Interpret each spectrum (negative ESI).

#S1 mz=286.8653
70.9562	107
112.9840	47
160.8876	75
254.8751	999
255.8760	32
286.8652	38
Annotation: Likely inorganic or metal-containing ion. This scan alone may not settle the call. RT 1924 s. CE 21.5.

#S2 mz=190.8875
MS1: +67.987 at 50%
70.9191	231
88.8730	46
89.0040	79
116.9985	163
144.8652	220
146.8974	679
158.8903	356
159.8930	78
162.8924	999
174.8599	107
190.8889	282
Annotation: Likely inorganic or metal-containing ion. RT 1924 s. CE 21.5.

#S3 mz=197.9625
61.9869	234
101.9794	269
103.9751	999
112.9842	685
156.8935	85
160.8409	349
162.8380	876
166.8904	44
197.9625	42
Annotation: Likely inorganic or metal-containing ion. The spectrum may be mixed. RT 1925 s. CE 21.5.

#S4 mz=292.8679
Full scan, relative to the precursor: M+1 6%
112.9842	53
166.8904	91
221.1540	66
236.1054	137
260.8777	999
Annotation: Likely inorganic or metal-containing ion. RT 1925 s. CE 21.5.

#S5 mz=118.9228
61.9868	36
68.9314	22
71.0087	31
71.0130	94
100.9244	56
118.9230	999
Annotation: Likely inorganic or metal-containing ion. This scan alone may not settle the call. The spectrum may be mixed. RT 1925 s. CE 21.5.

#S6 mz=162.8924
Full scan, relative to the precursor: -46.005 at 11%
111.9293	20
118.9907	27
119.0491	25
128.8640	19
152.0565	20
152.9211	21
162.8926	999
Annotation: Likely inorganic or metal-containing ion. This scan alone may not settle the call. RT 1925 s. CE 21.5.

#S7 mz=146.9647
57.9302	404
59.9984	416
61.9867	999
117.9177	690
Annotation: Likely inorganic or metal-containing ion. The spectrum may be mixed. RT 1926 s. CE 21.5.

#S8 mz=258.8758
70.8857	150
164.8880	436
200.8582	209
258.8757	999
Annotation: Likely inorganic or metal-containing ion. This scan alone may not settle the call. RT 1926 s. CE 21.5.

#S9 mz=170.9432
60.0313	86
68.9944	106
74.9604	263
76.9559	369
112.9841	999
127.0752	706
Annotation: Likely inorganic or metal-containing ion. The spectrum may be mixed. RT 1926 s. CE 21.5.

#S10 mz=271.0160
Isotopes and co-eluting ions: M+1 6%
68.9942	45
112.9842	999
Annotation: Likely inorganic or metal-containing ion. RT 1926 s. CE 21.5.

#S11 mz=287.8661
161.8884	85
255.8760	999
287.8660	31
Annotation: Likely inorganic or metal-containing ion. This scan alone may not settle the call. RT 1927 s. CE 21.5.

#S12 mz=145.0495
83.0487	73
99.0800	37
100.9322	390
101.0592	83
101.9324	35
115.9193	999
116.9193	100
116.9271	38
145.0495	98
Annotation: Likely inorganic or metal-containing ion. The spectrum may be mixed. RT 1927 s. CE 21.5.

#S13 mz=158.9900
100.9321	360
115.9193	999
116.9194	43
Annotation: Likely inorganic or metal-containing ion. The spectrum may be mixed. RT 1927 s. CE 21.5.

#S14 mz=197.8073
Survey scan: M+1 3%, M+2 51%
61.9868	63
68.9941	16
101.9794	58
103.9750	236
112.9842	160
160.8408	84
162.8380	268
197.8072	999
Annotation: Likely inorganic or metal-containing ion. RT 1928 s. CE 21.5.

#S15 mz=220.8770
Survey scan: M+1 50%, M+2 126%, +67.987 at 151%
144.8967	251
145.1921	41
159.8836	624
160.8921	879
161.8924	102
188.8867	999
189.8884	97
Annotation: Likely inorganic or metal-containing ion. RT 1928 s. CE 21.5.

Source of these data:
Sample origin: Solanum lycopersicum
Acquired on: Thermo Q Exactive Plus Orbitrap
Sample metadata: method: C30 reversed phase, negative mode; strain: Moneymaker; material: roots; extract: isopropanol/chloroform/methanol lipid extraction; treatment: hypoxia (48 h waterlogging); chromatography: Reversed phase; Thermo Accucore C30 (150 x 2.1mm,2.6um)
Dataset: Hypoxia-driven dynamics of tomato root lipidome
